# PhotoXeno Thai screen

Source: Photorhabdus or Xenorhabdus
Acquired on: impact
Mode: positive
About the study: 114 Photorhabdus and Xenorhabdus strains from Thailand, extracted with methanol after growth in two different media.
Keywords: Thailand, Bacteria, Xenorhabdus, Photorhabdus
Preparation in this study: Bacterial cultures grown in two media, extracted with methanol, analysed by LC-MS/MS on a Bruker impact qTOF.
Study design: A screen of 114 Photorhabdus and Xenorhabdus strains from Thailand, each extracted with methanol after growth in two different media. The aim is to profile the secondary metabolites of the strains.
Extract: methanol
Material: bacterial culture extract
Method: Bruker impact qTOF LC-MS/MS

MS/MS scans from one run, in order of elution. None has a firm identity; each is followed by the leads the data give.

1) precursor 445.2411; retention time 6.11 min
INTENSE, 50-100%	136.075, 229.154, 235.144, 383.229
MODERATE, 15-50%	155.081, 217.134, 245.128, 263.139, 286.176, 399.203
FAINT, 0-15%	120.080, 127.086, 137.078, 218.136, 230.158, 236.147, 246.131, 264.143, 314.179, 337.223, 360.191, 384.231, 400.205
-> Mass differences fit C2H6O to 399.203. Ranked ion formulas (unconfirmed): C23H33N4O5+ 0.11.

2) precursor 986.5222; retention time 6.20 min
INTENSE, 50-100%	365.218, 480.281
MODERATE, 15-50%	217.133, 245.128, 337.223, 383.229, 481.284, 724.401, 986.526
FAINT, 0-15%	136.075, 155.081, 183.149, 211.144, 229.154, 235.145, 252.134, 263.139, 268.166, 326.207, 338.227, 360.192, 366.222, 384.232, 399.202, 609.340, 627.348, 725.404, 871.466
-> [M+H]+ of C51H71N9O11; a weak lead is CCC(C)C(NC(=O)C1CCCN1C(=O)CNC(=O)C1CCCN1C(=O)C(Cc1ccccc1)NC(=O)C1CCCN1C(=O)C(Cc1ccc(O)cc1)NC(=O)C(N)C(C)C)C(=O)N1CCCC1C(=O)O or something close to it. Class: Carboxylic acids and derivatives. Estimated probability 0.52.
Structure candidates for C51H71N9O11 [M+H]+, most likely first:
- CCC(C)C(NC(=O)C1CCCN1C(=O)CNC(=O)C1CCCN1C(=O)C(Cc1ccccc1)NC(=O)C1CCCN1C(=O)C(Cc1ccc(O)cc1)NC(=O)C(N)C(C)C)C(=O)N1CCCC1C(=O)O: 52%
- CC(C)CC(NC(=O)C1CCCN1C(=O)CNC(=O)C1CCCN1C(=O)C(Cc1ccccc1)NC(=O)C1CCCN1C(=O)C(Cc1ccc(O)cc1)NC(=O)C(N)C(C)C)C(=O)N1CCCC1C(=O)O (in silico): 3%
- something else: 45%
Fragment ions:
- 136.075: C8H10NO+
- 155.081: C7H11N2O2+
- 211.144: C11H19N2O2+
- 217.133: C13H17N2O+
- 986.526: C51H72N9O11+ precursor

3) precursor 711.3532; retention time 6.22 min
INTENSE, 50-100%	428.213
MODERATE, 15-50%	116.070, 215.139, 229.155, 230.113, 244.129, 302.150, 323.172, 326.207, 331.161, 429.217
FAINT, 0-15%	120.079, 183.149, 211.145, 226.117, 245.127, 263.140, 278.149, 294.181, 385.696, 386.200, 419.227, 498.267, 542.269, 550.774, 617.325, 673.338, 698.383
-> Fragments with one fitting formula: 116.070 C5H10NO2+.

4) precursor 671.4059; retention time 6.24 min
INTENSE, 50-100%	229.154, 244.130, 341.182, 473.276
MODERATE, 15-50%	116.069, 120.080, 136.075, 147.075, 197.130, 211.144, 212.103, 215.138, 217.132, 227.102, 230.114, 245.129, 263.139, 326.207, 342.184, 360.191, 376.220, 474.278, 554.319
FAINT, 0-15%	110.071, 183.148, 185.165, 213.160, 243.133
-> C35H55N6O7+; most likely C35H54N6O7 as [M+H]+. No structure assigned. A better scan would help confirm this. Estimated probability 0.85.
Structure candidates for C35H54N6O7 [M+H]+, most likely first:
- CC(C)CC(NC(=O)C(Cc1ccccc1)NC(=O)C1CCCN1C(=O)C1CCCN1C(=O)C(NC(=O)C(N)C(C)C)C(C)C)C(=O)O: 46%
- CCC(C)C(NC(=O)C(Cc1ccccc1)NC(=O)C1CCCN1C(=O)C1CCCN1C(=O)C(NC(=O)C(N)C(C)C)C(C)C)C(=O)O (in silico): 4%
- something else: 50%
Fragment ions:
- 110.071: C5H8N3+
- 116.069: C5H10NO2+
- 136.075: C8H10NO+
- 147.075: C5H11N2O3+
- 185.165: C10H21N2O+
- 197.130: C15H17+
- 211.144: C11H19N2O2+
- 212.103: C9H14N3O3+
- 213.160: C11H21N2O2+
- 217.132: C13H17N2O+
- 473.276: C25H37N4O5+
- 554.319: C31H44N3O6+

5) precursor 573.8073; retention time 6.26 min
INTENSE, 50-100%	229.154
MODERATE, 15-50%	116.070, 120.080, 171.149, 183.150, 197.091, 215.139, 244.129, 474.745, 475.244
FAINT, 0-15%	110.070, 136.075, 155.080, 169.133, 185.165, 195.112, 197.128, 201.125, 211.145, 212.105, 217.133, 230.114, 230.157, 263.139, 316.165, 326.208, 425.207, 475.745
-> Fragments with one fitting formula: 116.070 C5H10NO2+.

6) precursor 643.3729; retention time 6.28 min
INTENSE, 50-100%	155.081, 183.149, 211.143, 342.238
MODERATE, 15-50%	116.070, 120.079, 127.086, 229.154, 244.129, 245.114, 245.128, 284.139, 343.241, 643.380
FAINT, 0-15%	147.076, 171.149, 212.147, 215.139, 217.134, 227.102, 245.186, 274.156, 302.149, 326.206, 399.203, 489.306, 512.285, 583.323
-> [M+H]+ of C33H50N6O7; a weak lead is CCC(C)C(NC(=O)C1CCCN1C(=O)C(Cc1ccccc1)NC(=O)C1CCCN1C(=O)CN)C(=O)NC(CC(C)C)C(=O)O or something close to it. Estimated probability 0.50.
Structure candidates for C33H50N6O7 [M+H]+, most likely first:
- CCC(C)C(NC(=O)C1CCCN1C(=O)C(Cc1ccccc1)NC(=O)C1CCCN1C(=O)CN)C(=O)NC(CC(C)C)C(=O)O: 10%
- CCC(C)C(NC(=O)C(NC(=O)C1CCCN1C(=O)C(Cc1ccccc1)NC(=O)C1CCCN1C(=O)CN)C(C)CC)C(=O)O: 8%
- something else: 82%
Fragment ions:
- 116.070: C5H10NO2+
- 127.086: C6H11N2O+
- 147.076: C5H11N2O3+
- 155.081: C7H11N2O2+
- 171.149: C9H19N2O+
- 211.143: C11H19N2O2+
- 217.134: C13H17N2O+
- 245.128: C14H17N2O2+
- 245.186: C12H25N2O3+
- 399.203: C21H27N4O4+
- 583.323: C30H43N6O6+ (loss of C3H8O)
- 643.380: C33H51N6O7+ precursor

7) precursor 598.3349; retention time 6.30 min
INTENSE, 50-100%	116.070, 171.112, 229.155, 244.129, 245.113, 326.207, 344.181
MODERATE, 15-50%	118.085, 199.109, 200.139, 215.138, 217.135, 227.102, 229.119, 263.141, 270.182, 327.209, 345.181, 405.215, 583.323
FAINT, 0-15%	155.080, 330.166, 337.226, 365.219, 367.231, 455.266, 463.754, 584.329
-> Fragments with one fitting formula: 118.085 C5H12NO2+, 116.070 C5H10NO2+.

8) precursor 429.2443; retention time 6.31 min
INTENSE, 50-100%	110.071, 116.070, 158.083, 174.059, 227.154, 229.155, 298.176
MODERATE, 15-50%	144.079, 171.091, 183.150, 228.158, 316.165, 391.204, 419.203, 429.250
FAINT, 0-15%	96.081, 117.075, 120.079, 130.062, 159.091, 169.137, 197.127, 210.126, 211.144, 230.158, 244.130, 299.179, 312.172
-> C23H33N4O4+; most likely C23H32N4O4 as [M+H]+. No structure assigned. A better scan would help confirm this. Estimated probability 0.77.
Fragment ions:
- 96.081: C6H10N+
- 110.071: C5H8N3+
- 116.070: C5H10NO2+
- 144.079: C10H10N+
- 159.091: C10H11N2+
- 171.091: C11H11N2+
- 197.127: C10H17N2O2+
- 210.126: C15H16N+
- 211.144: C11H19N2O2+
- 227.154: C15H19N2+
- 312.172: C18H22N3O2+
- 429.250: C23H33N4O4+ precursor

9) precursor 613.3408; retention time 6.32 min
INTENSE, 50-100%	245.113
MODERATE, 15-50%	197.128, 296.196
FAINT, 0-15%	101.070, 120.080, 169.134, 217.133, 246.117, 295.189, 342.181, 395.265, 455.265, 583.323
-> Tentative composition C29H49N4O10+. Estimated probability 0.51.
Fragment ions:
- 101.070: C4H9N2O+
- 169.134: C9H17N2O+
- 197.128: C10H17N2O2+
- 217.133: C13H17N2O+

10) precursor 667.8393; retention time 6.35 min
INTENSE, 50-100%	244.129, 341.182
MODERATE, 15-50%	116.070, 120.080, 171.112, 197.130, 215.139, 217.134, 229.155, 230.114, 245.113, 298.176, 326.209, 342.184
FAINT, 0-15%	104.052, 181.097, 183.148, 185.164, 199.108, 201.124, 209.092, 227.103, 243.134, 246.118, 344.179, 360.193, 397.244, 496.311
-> Fragments with one fitting formula: 116.070 C5H10NO2+.

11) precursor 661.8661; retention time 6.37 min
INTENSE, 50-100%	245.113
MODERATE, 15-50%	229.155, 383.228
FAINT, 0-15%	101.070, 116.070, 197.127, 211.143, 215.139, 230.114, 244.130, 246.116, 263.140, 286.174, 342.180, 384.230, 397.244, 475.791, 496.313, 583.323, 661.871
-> Fragments with one fitting formula: 116.070 C5H10NO2+, 101.070 C4H9N2O+.

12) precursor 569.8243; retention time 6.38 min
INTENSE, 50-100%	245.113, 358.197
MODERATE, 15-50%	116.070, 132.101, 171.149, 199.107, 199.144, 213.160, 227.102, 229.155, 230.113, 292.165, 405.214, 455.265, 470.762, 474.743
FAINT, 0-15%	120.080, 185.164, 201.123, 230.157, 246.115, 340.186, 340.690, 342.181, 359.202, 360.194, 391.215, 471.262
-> Fragments with one fitting formula: 116.070 C5H10NO2+.

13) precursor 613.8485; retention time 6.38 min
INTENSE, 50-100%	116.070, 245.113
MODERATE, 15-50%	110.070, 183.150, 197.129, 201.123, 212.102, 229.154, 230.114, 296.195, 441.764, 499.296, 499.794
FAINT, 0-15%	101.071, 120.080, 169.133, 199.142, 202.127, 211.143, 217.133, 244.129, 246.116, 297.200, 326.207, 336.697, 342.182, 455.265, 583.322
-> Fragments with one fitting formula: 116.070 C5H10NO2+, 101.071 C4H9N2O+.

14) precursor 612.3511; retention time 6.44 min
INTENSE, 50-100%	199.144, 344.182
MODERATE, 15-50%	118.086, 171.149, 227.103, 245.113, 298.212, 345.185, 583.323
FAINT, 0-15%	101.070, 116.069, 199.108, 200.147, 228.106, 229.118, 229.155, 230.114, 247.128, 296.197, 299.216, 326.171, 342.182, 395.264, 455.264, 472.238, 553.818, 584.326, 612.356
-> Fragments with one fitting formula: 118.086 C5H12NO2+, 116.069 C5H10NO2+, 101.070 C4H9N2O+.

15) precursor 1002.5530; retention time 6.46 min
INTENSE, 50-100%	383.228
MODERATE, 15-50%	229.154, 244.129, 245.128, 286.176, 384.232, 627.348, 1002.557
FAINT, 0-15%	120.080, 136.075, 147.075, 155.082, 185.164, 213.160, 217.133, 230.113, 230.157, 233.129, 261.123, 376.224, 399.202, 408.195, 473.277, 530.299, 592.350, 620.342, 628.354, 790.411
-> C52H76N9O11+; most likely C52H75N9O11 as [M+H]+. No structure assigned. Estimated probability 0.86.
Fragment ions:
- 136.075: C8H10NO+
- 147.075: C5H11N2O3+
- 155.082: C7H11N2O2+
- 185.164: C10H21N2O+
- 213.160: C11H21N2O2+
- 217.133: C13H17N2O+
- 1002.557: C52H76N9O11+ precursor

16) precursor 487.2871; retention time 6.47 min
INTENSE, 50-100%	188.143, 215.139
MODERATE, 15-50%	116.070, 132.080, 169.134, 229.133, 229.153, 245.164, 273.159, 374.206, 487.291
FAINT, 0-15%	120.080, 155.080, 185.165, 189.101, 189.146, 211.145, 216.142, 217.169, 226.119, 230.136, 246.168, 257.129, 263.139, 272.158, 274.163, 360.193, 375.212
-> C26H39N4O5+; most likely C26H38N4O5 as [M+H]+. No structure assigned. Estimated probability 0.75.
Fragment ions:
- 116.070: C5H10NO2+
- 132.080: C9H10N+
- 155.080: C7H11N2O2+
- 169.134: C9H17N2O+
- 185.165: C10H21N2O+
- 188.143: C13H18N+
- 189.101: C11H13N2O+
- 217.169: C14H21N2+
- 226.119: C10H16N3O3+
- 229.133: C14H17N2O+
- 245.164: C15H21N2O+
- 272.158: C12H22N3O4+
- 273.159: C16H21N2O2+
- 487.291: C26H39N4O5+ precursor

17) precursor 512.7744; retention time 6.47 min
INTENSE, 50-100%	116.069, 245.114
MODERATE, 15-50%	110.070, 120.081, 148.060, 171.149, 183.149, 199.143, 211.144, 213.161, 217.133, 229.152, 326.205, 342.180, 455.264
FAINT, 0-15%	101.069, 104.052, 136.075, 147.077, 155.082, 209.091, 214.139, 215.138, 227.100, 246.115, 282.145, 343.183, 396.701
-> Fragments with one fitting formula: 116.069 C5H10NO2+, 101.069 C4H9N2O+.

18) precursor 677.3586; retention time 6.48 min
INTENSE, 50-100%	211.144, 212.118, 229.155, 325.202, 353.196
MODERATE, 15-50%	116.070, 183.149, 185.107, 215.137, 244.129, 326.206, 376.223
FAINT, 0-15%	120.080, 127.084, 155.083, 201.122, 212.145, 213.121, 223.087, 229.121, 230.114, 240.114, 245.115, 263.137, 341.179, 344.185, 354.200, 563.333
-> C36H49N6O7+; most likely C36H48N6O7 as [M+H]+. No structure assigned. A better scan would help confirm this. Estimated probability 0.74.
Fragment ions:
- 116.070: C5H10NO2+
- 155.083: C12H11+
- 185.107: C12H13N2+
- 201.122: C9H17N2O3+
- 211.144: C11H19N2O2+
- 212.118: C13H14N3+
- 223.087: C14H11N2O+
- 240.114: C14H14N3O+
- 263.137: C14H19N2O3+

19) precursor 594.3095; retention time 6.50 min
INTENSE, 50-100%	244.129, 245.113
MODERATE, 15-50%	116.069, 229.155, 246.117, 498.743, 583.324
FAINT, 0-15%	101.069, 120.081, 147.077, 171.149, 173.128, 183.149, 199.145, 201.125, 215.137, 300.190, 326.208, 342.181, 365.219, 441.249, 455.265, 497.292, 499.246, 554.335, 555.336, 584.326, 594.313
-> Fragments with one fitting formula: 116.069 C5H10NO2+, 101.069 C4H9N2O+.
